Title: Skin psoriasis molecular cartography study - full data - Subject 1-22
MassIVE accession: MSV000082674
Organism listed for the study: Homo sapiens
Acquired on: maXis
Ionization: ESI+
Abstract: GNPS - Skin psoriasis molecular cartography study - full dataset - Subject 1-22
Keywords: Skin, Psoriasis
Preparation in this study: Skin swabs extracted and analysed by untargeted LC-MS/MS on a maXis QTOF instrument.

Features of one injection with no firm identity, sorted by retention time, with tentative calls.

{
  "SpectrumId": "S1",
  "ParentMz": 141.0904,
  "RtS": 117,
  "data": [[85.028, 2.5, "C4H5O2+"], [95.049, 24.7, "C6H7O+"], [95.094, 13.9], [97.064, 27.7, "C6H9O+"], [98.074, 6.8], [99.041, 6.0], [105.069, 7.9, "C8H9+"], [108.032, 9.0], [113.094, 8.5, "C7H13O+"], [123.052, 6.2], [123.080, 4.4, "C8H11O+"], [125.057, 6.0], [125.095, 10.8], [141.089, 100.0, "C8H13O2+ precursor"]]
}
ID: Ion C8H13O2+, likely [M+H]+ of C8H12O2; structure open.

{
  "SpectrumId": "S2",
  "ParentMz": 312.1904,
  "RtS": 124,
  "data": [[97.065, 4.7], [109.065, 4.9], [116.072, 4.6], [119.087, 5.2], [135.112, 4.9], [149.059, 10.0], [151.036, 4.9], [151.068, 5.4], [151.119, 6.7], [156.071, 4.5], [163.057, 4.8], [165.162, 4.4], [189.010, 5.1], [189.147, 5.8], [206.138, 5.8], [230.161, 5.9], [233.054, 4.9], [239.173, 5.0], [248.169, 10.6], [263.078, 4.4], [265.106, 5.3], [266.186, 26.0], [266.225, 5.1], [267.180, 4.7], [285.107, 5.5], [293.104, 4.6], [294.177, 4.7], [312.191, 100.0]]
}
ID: Tentative composition C15H26N3O4+. This scan alone may not settle the call.

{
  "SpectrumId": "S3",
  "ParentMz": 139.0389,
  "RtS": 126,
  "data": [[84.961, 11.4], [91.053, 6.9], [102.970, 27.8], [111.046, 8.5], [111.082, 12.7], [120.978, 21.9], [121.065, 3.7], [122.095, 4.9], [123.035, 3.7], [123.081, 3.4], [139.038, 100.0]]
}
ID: Ion C7H7O3+, likely [M+H]+ of C7H6O3; structure open.

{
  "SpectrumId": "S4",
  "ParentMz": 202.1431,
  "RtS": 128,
  "data": [[95.049, 9.3, "C6H7O+"], [101.059, 9.1, "C5H9O2+"], [107.083, 9.1], [109.099, 8.7], [121.064, 5.2, "C8H9O+"], [123.116, 4.3, "C9H15+"], [127.035, 6.7], [137.049, 4.8], [137.093, 6.3], [139.074, 25.6, "C8H11O2+"], [151.039, 7.2], [155.107, 9.3, "C9H15O2+"], [156.137, 100.0, "C9H18NO+"], [160.987, 7.1], [165.090, 4.7], [167.068, 16.2], [167.103, 5.9], [171.099, 7.7], [174.024, 4.3], [183.060, 5.0], [183.106, 12.4], [183.133, 7.9], [184.131, 12.8], [185.079, 17.3], [187.102, 6.0], [192.033, 7.0], [197.008, 13.2], [202.142, 82.6, "C10H20NO3+ precursor"]]
}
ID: Ion C10H20NO3+, likely [M+H]+ of C10H19NO3; structure open.

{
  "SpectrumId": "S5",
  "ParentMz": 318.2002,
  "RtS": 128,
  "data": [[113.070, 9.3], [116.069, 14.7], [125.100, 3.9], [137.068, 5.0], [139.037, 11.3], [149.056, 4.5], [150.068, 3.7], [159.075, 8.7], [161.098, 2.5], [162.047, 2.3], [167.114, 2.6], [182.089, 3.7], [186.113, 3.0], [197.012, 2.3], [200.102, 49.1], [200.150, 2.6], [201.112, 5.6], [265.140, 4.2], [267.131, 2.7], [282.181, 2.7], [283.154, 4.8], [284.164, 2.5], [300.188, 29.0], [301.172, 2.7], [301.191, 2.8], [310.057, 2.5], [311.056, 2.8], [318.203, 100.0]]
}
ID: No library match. Formula: undetermined. Mass differences fit H2O to 300.188. Low-mass fragments fit 116.069 C5H10NO2+, 113.070 C5H9N2O+.

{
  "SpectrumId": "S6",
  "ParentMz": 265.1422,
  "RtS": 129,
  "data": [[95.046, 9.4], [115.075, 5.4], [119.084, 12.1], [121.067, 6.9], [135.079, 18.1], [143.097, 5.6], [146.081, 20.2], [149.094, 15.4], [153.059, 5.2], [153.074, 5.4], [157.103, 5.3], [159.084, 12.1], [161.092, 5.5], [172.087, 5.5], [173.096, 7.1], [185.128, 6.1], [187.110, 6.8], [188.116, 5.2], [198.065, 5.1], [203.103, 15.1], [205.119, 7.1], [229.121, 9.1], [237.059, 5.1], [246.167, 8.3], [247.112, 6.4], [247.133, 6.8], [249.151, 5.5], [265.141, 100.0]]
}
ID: Tentative composition C15H21O4+.

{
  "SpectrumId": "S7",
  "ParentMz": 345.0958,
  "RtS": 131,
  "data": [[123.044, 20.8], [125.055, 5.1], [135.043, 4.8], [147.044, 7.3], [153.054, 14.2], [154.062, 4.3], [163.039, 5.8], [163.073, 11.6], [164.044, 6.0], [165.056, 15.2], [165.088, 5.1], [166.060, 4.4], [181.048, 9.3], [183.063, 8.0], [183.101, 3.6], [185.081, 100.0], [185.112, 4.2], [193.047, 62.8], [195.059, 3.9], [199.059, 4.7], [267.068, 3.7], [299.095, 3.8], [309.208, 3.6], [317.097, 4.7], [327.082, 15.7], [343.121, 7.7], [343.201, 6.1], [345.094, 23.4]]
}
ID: Ion C18H17O7+, likely [M+H]+ of C18H16O7; structure open.

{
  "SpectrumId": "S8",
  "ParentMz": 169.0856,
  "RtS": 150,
  "data": [[91.052, 11.5], [95.013, 14.9, "C5H3O2+"], [95.087, 29.4], [99.010, 7.2], [99.084, 11.4], [107.082, 9.2], [109.064, 19.3, "C7H9O+"], [111.047, 11.0], [123.081, 56.2, "C8H11O+"], [123.111, 9.9], [124.084, 6.1], [124.117, 7.9], [124.989, 7.9], [125.062, 14.0], [125.095, 9.6, "C8H13O+"], [127.104, 8.5], [129.089, 9.8], [130.044, 13.9], [141.054, 18.6, "C7H9O3+"], [141.088, 12.5], [151.025, 8.6], [151.074, 100.0, "C9H11O2+"], [151.146, 8.7], [153.089, 18.1], [153.155, 4.5], [161.048, 8.6], [169.085, 55.2, "C9H13O3+ precursor"]]
}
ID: Ion C9H13O3+, likely [M+H]+ of C9H12O3; structure open.
